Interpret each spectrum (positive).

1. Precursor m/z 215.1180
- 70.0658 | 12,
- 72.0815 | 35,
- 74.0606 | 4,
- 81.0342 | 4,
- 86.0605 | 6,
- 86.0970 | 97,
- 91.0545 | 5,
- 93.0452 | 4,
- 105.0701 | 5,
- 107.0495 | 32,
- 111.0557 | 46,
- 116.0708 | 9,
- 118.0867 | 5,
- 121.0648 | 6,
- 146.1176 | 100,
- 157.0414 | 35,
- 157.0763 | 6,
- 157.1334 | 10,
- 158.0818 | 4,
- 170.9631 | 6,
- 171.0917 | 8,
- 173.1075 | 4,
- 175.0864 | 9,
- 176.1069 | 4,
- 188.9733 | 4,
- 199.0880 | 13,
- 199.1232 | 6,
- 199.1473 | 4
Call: Composition C13H15N2O+; not identified further. A better scan would help confirm this. RT 7.7 min.

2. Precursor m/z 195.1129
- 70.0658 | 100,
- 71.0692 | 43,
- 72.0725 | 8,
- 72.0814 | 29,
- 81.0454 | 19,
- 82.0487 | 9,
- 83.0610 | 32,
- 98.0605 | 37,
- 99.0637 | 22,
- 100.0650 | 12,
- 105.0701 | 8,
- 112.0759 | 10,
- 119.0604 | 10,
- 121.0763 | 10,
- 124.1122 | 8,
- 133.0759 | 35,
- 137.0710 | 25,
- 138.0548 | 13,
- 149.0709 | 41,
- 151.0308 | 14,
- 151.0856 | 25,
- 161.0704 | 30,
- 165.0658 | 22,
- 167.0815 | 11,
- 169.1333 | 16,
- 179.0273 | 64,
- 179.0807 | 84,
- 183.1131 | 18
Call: Ion C10H15N2O2+, likely [M+H]+ of C10H14N2O2; structure open. (p = 0.80). RT 7.7 min.
Assigned peaks: 167.0815 C8H11N2O2+ loss of C2H4 | 165.0658 C8H9N2O2+ loss of C2H6 | 161.0704 C9H9N2O+ loss of CH6O | 149.0709 C8H9N2O+ loss of C2H6O | 138.0548 C7H8NO2+ loss of C3H7N | 137.0710 C7H9N2O+ loss of C3H6O | 133.0759 C8H9N2+ loss of C2H6O2 | 124.1122 C8H14N+ loss of C2HNO2 | 121.0763 C7H9N2+ loss of C3H6O2 | 119.0604 C7H7N2+ loss of C3H8O2 | 112.0759 C6H10NO+ loss of C4H5NO | 105.0701 C8H9+ loss of C2H6N2O2 | 98.0605 C5H8NO+ loss of C5H7NO | 83.0610 C4H7N2+ loss of C6H8O2 | 81.0454 C4H5N2+ loss of C6H10O2 | 72.0814 C4H10N+ loss of C6H5NO2 | 70.0658 C4H8N+ loss of C6H7NO2

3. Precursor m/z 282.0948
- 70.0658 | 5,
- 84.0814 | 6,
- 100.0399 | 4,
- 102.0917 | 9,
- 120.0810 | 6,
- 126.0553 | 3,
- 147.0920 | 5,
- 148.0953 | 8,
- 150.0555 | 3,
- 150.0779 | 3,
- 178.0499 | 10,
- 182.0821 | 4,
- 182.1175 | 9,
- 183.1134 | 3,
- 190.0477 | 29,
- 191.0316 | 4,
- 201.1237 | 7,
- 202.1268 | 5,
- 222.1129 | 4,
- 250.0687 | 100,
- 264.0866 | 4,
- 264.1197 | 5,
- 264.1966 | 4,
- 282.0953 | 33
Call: Ion formula probably C11H17NNaO6+. Another ion of the same compound would help confirm this. (p = 0.77). RT 7.7 min.
Assigned peaks: 282.0953 C11H17NNaO6+ precursor | 250.0687 C10H13NNaO5+ loss of CH4O | 190.0477 C8H9NNaO3+ loss of C3H8O3 | 182.0821 C9H12NO3+ loss of C2H5NaO3 | 178.0499 C9H8NO3+ loss of C2H9NaO3 | 120.0810 C8H10N+ loss of C3H7NaO6 | 102.0917 C5H12NO+ loss of C6H5NaO5 | 84.0814 C5H10N+ loss of C6H7NaO6 | 70.0658 C4H8N+

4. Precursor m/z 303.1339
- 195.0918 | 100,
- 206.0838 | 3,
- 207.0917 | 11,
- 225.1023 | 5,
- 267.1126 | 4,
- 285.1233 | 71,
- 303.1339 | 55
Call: [M+H]+ of C16H18N2O4; best candidate, uncertain: Aspergillspin B, OCC(O)C(O)CC(O)c1nccc2c1[nH]c1ccccc12. (p = 0.62). RT 7.7 min.
Possible structures for C16H18N2O4 [M+H]+ (probability): Aspergillspin B, OCC(O)C(O)CC(O)c1nccc2c1[nH]c1ccccc12: 0.62 | not listed: 0.38
Assigned peaks: 303.1339 C16H19N2O4+ precursor | 285.1233 C16H17N2O3+ loss of H2O | 225.1023 C14H13N2O+ loss of C2H6O3 | 207.0917 C14H11N2+ loss of C2H8O4 | 195.0918 C13H11N2+ loss of C3H8O4

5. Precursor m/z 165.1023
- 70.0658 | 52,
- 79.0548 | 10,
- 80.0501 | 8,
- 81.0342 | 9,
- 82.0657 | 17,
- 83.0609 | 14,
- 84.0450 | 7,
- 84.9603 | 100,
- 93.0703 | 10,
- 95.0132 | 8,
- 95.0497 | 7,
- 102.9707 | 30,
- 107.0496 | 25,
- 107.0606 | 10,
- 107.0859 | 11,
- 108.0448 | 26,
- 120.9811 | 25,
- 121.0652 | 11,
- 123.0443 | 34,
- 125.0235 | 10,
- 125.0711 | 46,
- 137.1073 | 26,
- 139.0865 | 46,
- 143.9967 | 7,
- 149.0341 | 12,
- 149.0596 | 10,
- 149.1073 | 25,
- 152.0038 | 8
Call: Ion formula probably C9H13N2O+. A better scan would help confirm this. (p = 0.77). RT 7.8 min.
Assigned peaks: 139.0865 C7H11N2O+ loss of C2H2 | 137.1073 C8H13N2+ loss of CO | 125.0711 C6H9N2O+ loss of C3H4 | 121.0652 C8H9O+ loss of CH4N2 | 108.0448 C6H6NO+ loss of C3H7N | 107.0859 C8H11+ loss of CH2N2O | 107.0606 C6H7N2+ loss of C3H6O | 107.0496 C7H7O+ loss of C2H6N2 | 95.0497 C6H7O+ loss of C3H6N2 | 93.0703 C7H9+ loss of C2H4N2O | 84.0450 C4H6NO+ loss of C5H7N | 83.0609 C4H7N2+ loss of C5H6O | 82.0657 C5H8N+ loss of C4H5NO | 81.0342 C5H5O+ loss of C4H8N2 | 80.0501 C5H6N+ loss of C4H7NO | 79.0548 C6H7+ loss of C3H6N2O | 70.0658 C4H8N+ loss of C5H5NO

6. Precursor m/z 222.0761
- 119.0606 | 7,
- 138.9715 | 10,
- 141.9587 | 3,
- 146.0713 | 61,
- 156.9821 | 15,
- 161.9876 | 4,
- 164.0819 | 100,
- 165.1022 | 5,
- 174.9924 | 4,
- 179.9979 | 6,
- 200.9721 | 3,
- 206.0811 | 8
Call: Ion formula probably C11H12NO4+. Another ion of the same compound would help confirm this. RT 7.8 min.

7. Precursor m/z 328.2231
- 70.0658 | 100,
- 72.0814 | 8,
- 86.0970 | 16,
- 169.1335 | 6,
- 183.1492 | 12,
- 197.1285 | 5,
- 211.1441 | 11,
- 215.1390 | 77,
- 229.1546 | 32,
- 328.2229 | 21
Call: [M+H]+ of C16H29N3O4; a weak lead is CCC(C)C(NC(=O)C1CCCN1C(=O)C(N)C(C)C)C(=O)O or something close to it. (p = 0.52). RT 7.8 min.
Possible structures for C16H29N3O4 [M+H]+ (probability): Ile-Pro-Val, CCC(C)C(N)C(=O)N1CCCC1C(=O)NC(C(=O)O)C(C)C: 0.28 | Leu-Pro-Val, CC(C)CC(N)C(=O)N1CCCC1C(=O)NC(C(=O)O)C(C)C: 0.10 | CCC(C)C(NC(=O)C1CCCN1C(=O)C(N)C(C)C)C(=O)O: 0.03 | not listed: 0.59
Assigned peaks: 328.2229 C16H30N3O4+ precursor | 229.1546 C11H21N2O3+ loss of C5H9NO | 215.1390 C10H19N2O3+ loss of C6H11NO | 211.1441 C11H19N2O2+ loss of C5H11NO2 | 197.1285 C10H17N2O2+ loss of C6H13NO2 | 183.1492 C10H19N2O+ loss of C6H11NO3 | 169.1335 C9H17N2O+ loss of C7H13NO3 | 86.0970 C5H12N+ | 72.0814 C4H10N+ | 70.0658 C4H8N+

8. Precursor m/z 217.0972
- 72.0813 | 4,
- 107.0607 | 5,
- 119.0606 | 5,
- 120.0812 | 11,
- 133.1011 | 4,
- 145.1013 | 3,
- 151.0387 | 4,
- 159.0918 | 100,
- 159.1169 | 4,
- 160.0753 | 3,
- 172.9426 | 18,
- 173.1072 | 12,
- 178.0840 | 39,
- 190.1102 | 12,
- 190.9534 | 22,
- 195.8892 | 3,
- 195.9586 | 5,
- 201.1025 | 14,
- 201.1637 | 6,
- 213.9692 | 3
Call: Composition C12H13N2O2+; not identified further. A better scan would help confirm this. (p = 0.98). RT 7.8 min.
Possible structures (probability): N-[2-(2-oxoindol-3-yl)ethyl]acetamide, CC(=O)NCCC1=c2ccccc2=NC1=O as [M+H]+: 0.08 | N-acetyl-2-(1H-indol-3-yl)acetamide, CC(=O)NC(=O)Cc1c[nH]c2ccccc12 as [M+H]+: 0.05 | CC(=O)N(C=O)Cc1c[nH]c2ccccc12 as [M+H]+ (in silico): 0.05 | N-(1H-indol-3-ylmethyl)-2-oxopropanamide, CC(=O)C(=O)NCc1c[nH]c2ccccc12 as [M+H]+: 0.04 | Bacilsubteramide A, CC(=O)NCCC1(O)C(=O)Nc2ccccc21 as [M+H-H2O]+: 0.04 | not listed: 0.74
Assigned peaks: 173.1072 C11H13N2+ loss of CO2 | 159.0918 C10H11N2+ loss of C2H2O2 | 120.0812 C8H10N+ loss of C4H3NO2 | 119.0606 C7H7N2+ loss of C5H6O2 | 107.0607 C6H7N2+ loss of C6H6O2

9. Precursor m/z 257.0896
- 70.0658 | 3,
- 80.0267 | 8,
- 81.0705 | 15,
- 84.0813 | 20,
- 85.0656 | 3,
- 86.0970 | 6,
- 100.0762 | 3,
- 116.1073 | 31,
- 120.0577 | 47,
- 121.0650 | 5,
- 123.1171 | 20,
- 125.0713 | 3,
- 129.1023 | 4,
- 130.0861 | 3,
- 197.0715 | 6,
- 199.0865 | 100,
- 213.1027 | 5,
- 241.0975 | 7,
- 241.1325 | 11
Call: Ion C12H14N2NaO3+, likely [M+Na]+ of C12H14N2O3; structure open. Class: Carboxylic acids and derivatives. Another ion of the same compound would help confirm this. (p = 0.71). RT 7.8 min.
Assigned peaks: 199.0865 C12H11N2O+ loss of H3NaO2 | 197.0715 C12H9N2O+ loss of H5NaO2 | 121.0650 C8H9O+ loss of C4H5N2NaO2 | 120.0577 C8H8O+• | 84.0813 C5H10N+ loss of C7H4NNaO3 | 81.0705 C6H9+ loss of C6H5N2NaO3

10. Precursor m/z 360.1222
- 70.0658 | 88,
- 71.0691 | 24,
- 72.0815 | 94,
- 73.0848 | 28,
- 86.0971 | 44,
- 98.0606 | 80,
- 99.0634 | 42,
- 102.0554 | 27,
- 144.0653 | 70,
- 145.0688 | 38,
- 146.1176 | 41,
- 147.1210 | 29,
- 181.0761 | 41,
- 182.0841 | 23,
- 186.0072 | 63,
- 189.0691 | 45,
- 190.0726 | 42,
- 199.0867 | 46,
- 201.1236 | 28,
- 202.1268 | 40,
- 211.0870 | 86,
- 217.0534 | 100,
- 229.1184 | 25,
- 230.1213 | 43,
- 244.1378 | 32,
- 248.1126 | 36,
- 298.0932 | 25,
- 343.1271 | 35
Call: [M+H]+ of C14H21N3O6S; a weak lead is Isopenicillin N, CC1(C)SC2C(NC(=O)CCCC(N)C(=O)O)C(=O)N2C1C(=O)O or something close to it. (p = 0.52). RT 7.8 min.
Possible structures for C14H21N3O6S [M+H]+ (probability): Isopenicillin N, CC1(C)SC2C(NC(=O)CCCC(N)C(=O)O)C(=O)N2C1C(=O)O: 0.42 | not listed: 0.58
Assigned peaks: 248.1126 C10H18NO6+ loss of C4H4N2S | 244.1378 C12H22NO2S+ loss of C2N2O4 | 230.1213 C11H20NO2S+ loss of C3H2N2O4 | 229.1184 C10H17N2O4+ loss of C4H5NO2S | 217.0534 C9H13O4S+ loss of C5H9N3O2 | 211.0870 C13H11N2O+ loss of CH11NO5S | 202.1268 C10H20NOS+ loss of C4H2N2O5 | 201.1236 C9H17N2O3+ loss of C5H5NO3S | 199.0867 C12H11N2O+ loss of C2H11NO5S | 189.0691 C7H13N2O2S+ loss of C7H9NO4 | 186.0072 C3H8NO6S+ loss of C11H14N2 | 181.0761 C12H9N2+ loss of C2H13NO6S | 147.1210 C8H19S+ | 146.1176 C7H16NO2+ | 145.0688 C7H13OS+ | 144.0653 C6H10NO3+ | 102.0554 C4H8NO2+ | 98.0606 C5H8NO+ | 86.0971 C5H12N+ | 72.0815 C4H10N+ | 70.0658 C4H8N+

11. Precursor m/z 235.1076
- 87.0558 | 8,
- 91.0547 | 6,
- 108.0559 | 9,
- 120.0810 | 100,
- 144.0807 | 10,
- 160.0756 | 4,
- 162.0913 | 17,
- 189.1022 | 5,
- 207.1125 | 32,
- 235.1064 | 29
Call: [M+H]+ of C12H14N2O3; a weak lead is CYCLO(-PHE-SER), O=C1NC(Cc2ccccc2)C(=O)NC1CO or something close to it. Class: Carboxylic acids and derivatives. (p = 0.61). RT 7.8 min.
Possible structures (probability): CYCLO(-PHE-SER), O=C1NC(Cc2ccccc2)C(=O)NC1CO as [M+H]+: 0.61 | Ser-phe, NC(CO)C(=O)NC(Cc1ccccc1)C(=O)O as [M+H-H2O]+: 0.06 | not listed: 0.33
Assigned peaks: 235.1064 C12H15N2O3+ precursor | 207.1125 C11H15N2O2+ loss of CO | 189.1022 C11H13N2O+ loss of CH2O2 | 162.0913 C10H12NO+ loss of C2H3NO2 | 160.0756 C10H10NO+ loss of C2H5NO2 | 144.0807 C10H10N+ loss of C2H5NO3 | 120.0810 C8H10N+ loss of C4H5NO3 | 91.0547 C7H7+ loss of C5H8N2O3 | 87.0558 C3H7N2O+ loss of C9H8O2

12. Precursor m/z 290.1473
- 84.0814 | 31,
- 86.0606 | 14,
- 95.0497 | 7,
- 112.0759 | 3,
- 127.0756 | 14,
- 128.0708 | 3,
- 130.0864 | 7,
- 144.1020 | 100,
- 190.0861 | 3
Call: Ion C13H21N3NaO3+, likely [M+Na]+ of C13H21N3O3; structure open. Another ion of the same compound would help confirm this. (p = 0.79). RT 7.9 min.
Assigned peaks: 144.1020 C7H14NO2+ loss of C6H7N2NaO | 130.0864 C6H12NO2+ loss of C7H9N2NaO | 127.0756 C7H11O2+ loss of C6H10N3NaO | 95.0497 C6H7O+ loss of C7H14N3NaO2 | 86.0606 C4H8NO+ | 84.0814 C5H10N+

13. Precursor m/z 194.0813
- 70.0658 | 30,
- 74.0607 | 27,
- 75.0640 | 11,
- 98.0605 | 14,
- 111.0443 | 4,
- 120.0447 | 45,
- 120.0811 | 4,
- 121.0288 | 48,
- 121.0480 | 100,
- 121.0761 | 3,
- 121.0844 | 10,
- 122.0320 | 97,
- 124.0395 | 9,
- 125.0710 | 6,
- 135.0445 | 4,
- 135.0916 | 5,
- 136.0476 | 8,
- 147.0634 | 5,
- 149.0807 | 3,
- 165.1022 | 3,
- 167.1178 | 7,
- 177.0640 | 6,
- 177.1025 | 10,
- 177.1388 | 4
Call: Composition C10H12NO3+; not identified further. A better scan would help confirm this. Much of the strong signal is not assigned to this ion. RT 7.9 min.

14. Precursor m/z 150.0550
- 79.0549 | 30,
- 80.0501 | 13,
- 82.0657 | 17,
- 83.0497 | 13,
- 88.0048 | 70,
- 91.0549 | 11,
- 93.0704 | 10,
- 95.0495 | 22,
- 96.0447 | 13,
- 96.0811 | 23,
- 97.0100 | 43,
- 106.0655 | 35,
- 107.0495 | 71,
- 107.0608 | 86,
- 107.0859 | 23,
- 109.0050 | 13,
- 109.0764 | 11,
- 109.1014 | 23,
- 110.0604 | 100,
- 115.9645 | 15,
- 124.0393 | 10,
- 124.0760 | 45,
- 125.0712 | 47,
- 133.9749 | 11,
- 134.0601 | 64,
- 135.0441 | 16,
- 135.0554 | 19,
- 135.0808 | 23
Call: Composition C8H8NO2+; not identified further. Much of the strong signal is not assigned to this ion. RT 7.9 min.

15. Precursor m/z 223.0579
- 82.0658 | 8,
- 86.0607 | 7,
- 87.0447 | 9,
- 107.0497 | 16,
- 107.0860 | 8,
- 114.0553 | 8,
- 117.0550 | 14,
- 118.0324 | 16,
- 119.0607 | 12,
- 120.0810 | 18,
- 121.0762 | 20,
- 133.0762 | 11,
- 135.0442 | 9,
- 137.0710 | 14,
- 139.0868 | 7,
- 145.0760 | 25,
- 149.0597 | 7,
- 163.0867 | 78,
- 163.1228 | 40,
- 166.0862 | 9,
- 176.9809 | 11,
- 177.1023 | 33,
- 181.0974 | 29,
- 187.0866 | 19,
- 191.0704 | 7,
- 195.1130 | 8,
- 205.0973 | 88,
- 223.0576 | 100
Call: By mass alone: 119.0607 C7H7N2+, 117.0550 C5H9O3+, 114.0553 C5H8NO2+, 107.0497 C7H7O+, 86.0607 C4H8NO+. RT 7.9 min.

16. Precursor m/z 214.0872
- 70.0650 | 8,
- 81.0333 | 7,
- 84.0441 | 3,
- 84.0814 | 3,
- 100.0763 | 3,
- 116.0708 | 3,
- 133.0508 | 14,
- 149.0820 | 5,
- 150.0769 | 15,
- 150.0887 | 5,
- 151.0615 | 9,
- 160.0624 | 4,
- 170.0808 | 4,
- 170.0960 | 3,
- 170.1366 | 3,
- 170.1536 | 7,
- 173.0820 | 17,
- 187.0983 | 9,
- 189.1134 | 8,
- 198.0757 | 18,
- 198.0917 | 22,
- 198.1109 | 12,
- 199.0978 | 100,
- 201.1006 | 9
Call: By mass alone: 81.0333 C5H5O+. RT 7.9 min.

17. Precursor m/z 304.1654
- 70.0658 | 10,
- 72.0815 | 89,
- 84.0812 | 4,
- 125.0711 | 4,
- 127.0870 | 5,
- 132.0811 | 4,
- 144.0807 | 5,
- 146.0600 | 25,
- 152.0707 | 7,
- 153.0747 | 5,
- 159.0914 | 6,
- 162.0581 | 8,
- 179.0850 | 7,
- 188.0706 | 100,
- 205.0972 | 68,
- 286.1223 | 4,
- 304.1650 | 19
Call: [M+H]+ of C16H21N3O3; probably Val-trp, CC(C)C(N)C(=O)NC(Cc1c[nH]c2ccccc12)C(=O)O or a near isomer. (p = 0.87). RT 7.9 min.
Possible structures for C16H21N3O3 [M+H]+ (probability): Val-trp, CC(C)C(N)C(=O)NC(Cc1c[nH]c2ccccc12)C(=O)O: 0.87 | not listed: 0.13
Assigned peaks: 304.1650 C16H22N3O3+ precursor | 205.0972 C11H13N2O2+ loss of C5H9NO | 188.0706 C11H10NO2+ loss of C5H12N2O | 179.0850 C14H11+ loss of C2H11N3O3 | 159.0914 C10H11N2+ loss of C6H11NO3 | 152.0707 C8H10NO2+ loss of C8H12N2O | 146.0600 C9H8NO+ loss of C7H14N2O2 | 144.0807 C10H10N+ loss of C6H12N2O3 | 132.0811 C9H10N+ loss of C7H12N2O3 | 127.0870 C6H11N2O+ loss of C10H11NO2 | 84.0812 C5H10N+ | 72.0815 C4H10N+ | 70.0658 C4H8N+

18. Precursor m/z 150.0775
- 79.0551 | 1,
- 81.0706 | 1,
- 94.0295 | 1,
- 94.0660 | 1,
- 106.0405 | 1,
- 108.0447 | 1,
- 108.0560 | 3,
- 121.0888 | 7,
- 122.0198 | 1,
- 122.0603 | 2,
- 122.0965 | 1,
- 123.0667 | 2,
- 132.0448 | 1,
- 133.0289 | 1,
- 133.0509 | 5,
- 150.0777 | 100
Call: Ion C6H8N5+, likely [M+H]+ of C6H7N5; structure open. RT 7.9 min.

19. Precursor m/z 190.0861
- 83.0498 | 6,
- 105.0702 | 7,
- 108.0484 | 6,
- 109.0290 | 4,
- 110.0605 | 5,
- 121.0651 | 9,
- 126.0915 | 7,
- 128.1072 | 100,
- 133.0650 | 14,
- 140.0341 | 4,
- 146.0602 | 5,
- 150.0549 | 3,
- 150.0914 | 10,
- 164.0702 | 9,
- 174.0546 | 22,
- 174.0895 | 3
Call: Ion formula probably C11H12NO2+. Much of the strong signal is not assigned to this ion. RT 8.0 min.

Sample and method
Sample origin: Streptomyces scabies
Acquired on: Q Exactive
Medium: YMS
Extract: methanol
Genotype: wild type
Study: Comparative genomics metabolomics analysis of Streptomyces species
